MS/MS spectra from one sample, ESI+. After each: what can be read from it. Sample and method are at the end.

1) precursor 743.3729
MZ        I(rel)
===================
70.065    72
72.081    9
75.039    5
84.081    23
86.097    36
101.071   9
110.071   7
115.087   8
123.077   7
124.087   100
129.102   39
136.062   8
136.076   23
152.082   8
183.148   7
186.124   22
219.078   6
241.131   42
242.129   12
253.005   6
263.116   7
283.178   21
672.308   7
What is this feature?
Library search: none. No formula scored well. Small ions: 152.082 C7H10N3O+, 136.076 C8H10NO+, 136.062 C5H6N5+, 124.087 C6H10N3+, 115.087 C5H11N2O+, 110.071 C5H8N3+, 101.071 C4H9N2O+, 86.097 C5H12N+, 84.081 C5H10N+, 72.081 C4H10N+, 70.065 C4H8N+. tR 2.2 min.

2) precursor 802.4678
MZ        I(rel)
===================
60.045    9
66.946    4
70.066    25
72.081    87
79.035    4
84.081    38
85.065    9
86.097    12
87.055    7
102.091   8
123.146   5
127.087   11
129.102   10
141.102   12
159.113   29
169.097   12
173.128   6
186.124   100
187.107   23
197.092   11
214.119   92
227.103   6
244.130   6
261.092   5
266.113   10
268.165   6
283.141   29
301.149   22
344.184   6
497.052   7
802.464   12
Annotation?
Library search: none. No formula scored well. Small ions: 159.113 C7H15N2O2+, 127.087 C6H11N2O+, 102.091 C5H12NO+, 87.055 C3H7N2O+, 86.097 C5H12N+, 85.065 C5H9O+, 84.081 C5H10N+, 72.081 C4H10N+, 70.066 C4H8N+, 60.045 C2H6NO+. tR 2.2 min.

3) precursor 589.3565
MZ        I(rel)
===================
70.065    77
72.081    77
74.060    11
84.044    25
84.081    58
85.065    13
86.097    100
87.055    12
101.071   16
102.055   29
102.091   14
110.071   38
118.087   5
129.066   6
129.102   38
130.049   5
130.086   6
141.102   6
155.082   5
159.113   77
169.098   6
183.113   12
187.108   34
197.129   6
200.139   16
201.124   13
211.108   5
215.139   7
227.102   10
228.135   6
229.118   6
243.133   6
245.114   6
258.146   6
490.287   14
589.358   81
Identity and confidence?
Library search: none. No formula scored well. Small ions: 159.113 C7H15N2O2+, 130.086 C6H12NO2+, 130.049 C5H8NO3+, 129.066 C5H9N2O2+, 118.087 C5H12NO2+, 110.071 C5H8N3+, 102.091 C5H12NO+, 102.055 C4H8NO2+, 101.071 C4H9N2O+, 87.055 C3H7N2O+, 86.097 C5H12N+, 85.065 C5H9O+, 84.081 C5H10N+, 84.044 C4H6NO+, 74.060 C3H8NO+, 72.081 C4H10N+, 70.065 C4H8N+. tR 2.2 min.

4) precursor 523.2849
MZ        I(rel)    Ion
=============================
70.065    85        C4H8N+
72.081    37        C4H10N+
74.060    9         C3H8NO+
84.045    15        C4H6NO+
84.081    23        C5H10N+
86.097    56        C5H12N+
87.055    9         C3H7N2O+
88.039    12        C3H6NO2+
101.071   10        C4H9N2O+
102.055   8         C4H8NO2+
110.071   43        C5H8N3+
120.081   27        C8H10N+
129.102   30
130.050   9         C5H8NO3+
133.061   10        C4H9N2O3+
136.076   14        C8H10NO+
147.077   8         C5H11N2O3+
147.113   8         C6H15N2O2+
157.134   5         C8H17N2O+
166.062   15        C7H8N3O2+
169.059   4         C5H10N2NaO3+
185.092   4         C8H13N2O3+
207.124   12        C10H15N4O+
211.106   9         C8H16N2NaO3+
226.119   4         C10H16N3O3+
235.119   39        C11H15N4O2+
241.129   14        C10H17N4O3+
251.114   10        C11H15N4O3+
278.184   12        C13H25N3NaO2+
320.170   4
324.190   11        C14H27N3NaO4+ (C8H13N3O3 lost)
338.182   25        C15H24N5O4+ (C7H16NNaO3 lost)
406.244   10
407.228   9
452.247   51        C19H35N5NaO6+ (C3H5NO lost)
523.287   100       C22H40N6NaO7+ precursor
What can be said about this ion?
C22H40N6NaO7+; most likely C22H40N6O7 as [M+Na]+. No structure assigned. tR 2.2 min.

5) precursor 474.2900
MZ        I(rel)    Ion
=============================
70.065    37        C4H8N+
72.081    36        C4H10N+
74.060    7         C3H8NO+
84.045    15        C4H6NO+
84.081    45        C5H10N+
86.097    100       C5H12N+
87.056    7         C3H7N2O+
88.039    5         C3H6NO2+
101.071   6         C4H9N2O+
102.055   13        C4H8NO2+
104.053   5
110.071   12        C5H8N3+
120.081   10        C8H10N+
129.102   76
130.050   7         C5H8NO3+
130.086   5         C6H12NO2+
136.075   8         C8H10NO+
141.102   5         C7H13N2O+
143.118   5         C7H15N2O+
147.077   7         C5H11N2O3+
147.113   7         C6H15N2O2+
183.113   6         C9H15N2O2+
187.108   6         C8H15N2O3+
187.144   6         C9H19N2O2+
197.129   5         C10H17N2O2+
199.181   5         C11H23N2O+
201.124   10        C9H17N2O3+
215.138   8
226.083   7         C9H12N3O4+
226.119   13        C10H16N3O3+
229.118   6         C10H17N2O4+
229.155   6         C11H21N2O3+
244.093   8         C9H14N3O5+
244.130   7
246.181   12        C11H24N3O3+
474.291   12        C21H40N5O7+ precursor
What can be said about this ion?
Tentative composition C21H40N5O7+. tR 2.1 min.

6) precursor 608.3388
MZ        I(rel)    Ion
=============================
60.045    5         C2H6NO+
70.065    58        C4H8N+
72.081    15        C4H10N+
74.060    3         C3H8NO+
80.075    2
84.045    21        C4H6NO+
84.081    11        C5H10N+
86.097    39        C5H12N+
87.055    3         C3H7N2O+
101.071   6         C4H9N2O+
102.055   6         C4H8NO2+
104.053   14
110.072   18        C5H8N3+
120.081   12        C8H10N+
126.055   3         C6H8NO2+
129.103   18
130.050   3         C5H8NO3+
136.076   6         C8H10NO+
140.826   3
155.082   5         C7H11N2O2+
156.077   5         C6H10N3O2+
161.074   4
186.088   4         C7H12N3O3+
193.165   3
199.073   3
227.104   4
268.128   3
321.191   5
339.165   4
367.196   30        C15H28N4NaO5+
420.257   24
466.263   21
491.296   14
537.300   45        C23H42N6NaO7+ (C3H5NO lost)
582.212   4
608.340   100       C26H47N7NaO8+ precursor
Best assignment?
Tentative composition C26H47N7NaO8+. tR 2.1 min.

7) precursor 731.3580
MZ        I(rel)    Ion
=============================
70.066    46        C4H8N+
72.081    42        C4H10N+
84.044    31        C4H6NO+
84.081    16        C5H10N+
86.097    80        C5H12N+
87.055    25        C3H7N2O+
102.055   83        C4H8NO2+
110.071   8         C5H8N3+
115.050   89        C4H7N2O2+
129.102   22
130.050   44        C5H8NO3+
133.061   9         C4H9N2O3+
157.134   32        C8H17N2O+
183.113   58        C9H15N2O2+
185.127   27
187.071   70        C7H11N2O4+
189.123   9         C8H17N2O3+
195.112   9         C10H15N2O2+
201.087   87        C8H13N2O4+
201.124   67        C9H17N2O3+
211.107   47        C10H15N2O3+
227.139   15        C11H19N2O3+
229.118   16        C10H17N2O4+
240.136   31        C13H20O4+•
241.082   9         C10H13N2O5+
243.133   9         C11H19N2O4+
244.093   100       C9H14N3O5+
258.109   47
268.128   37        C12H18N3O4+
269.124   20        C11H17N4O4+
297.155   15
315.131   57
325.152   23
343.161   15
428.215   20
454.194   17
Best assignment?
C30H51N8O13+; most likely C30H50N8O13 as [M+H]+. No structure assigned. tR 2.2 min.

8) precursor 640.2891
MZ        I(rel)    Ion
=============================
56.050    5         C3H6N+
70.065    100       C4H8N+
70.934    3
72.081    9         C4H10N+
74.060    8         C3H8NO+
84.045    23        C4H6NO+
84.081    7         C5H10N+
86.097    35        C5H12N+
87.055    4
88.960    4
91.925    5
102.055   39        C4H8NO2+
110.071   35        C5H8N3+
112.039   7         C5H6NO2+
116.070   4
120.081   8         C8H10N+
129.102   38
130.050   37        C5H8NO3+
136.076   22        C8H10NO+
141.102   29        C7H13N2O+
147.113   5         C6H15N2O2+
169.097   59        C8H13N2O2+
172.089   5
187.145   5
199.071   18
199.107   8         C9H15N2O3+
226.154   5
240.134   34        C11H18N3O3+
241.082   59
259.092   33
325.189   6
330.130   75
331.136   4
401.168   21
527.792   4
Which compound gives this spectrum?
Tentative composition C25H43N7NaO11+. This ion alone may not settle the call. tR 2.2 min.

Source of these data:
Organism or sample type: Mus musculus
Mass spectrometer: Q Exactive
Preparation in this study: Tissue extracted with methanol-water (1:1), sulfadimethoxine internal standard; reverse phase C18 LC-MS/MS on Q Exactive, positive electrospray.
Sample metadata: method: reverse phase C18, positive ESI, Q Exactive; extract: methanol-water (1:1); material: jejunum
Title: ABX 3D Mouse Plates 1-16
Accession: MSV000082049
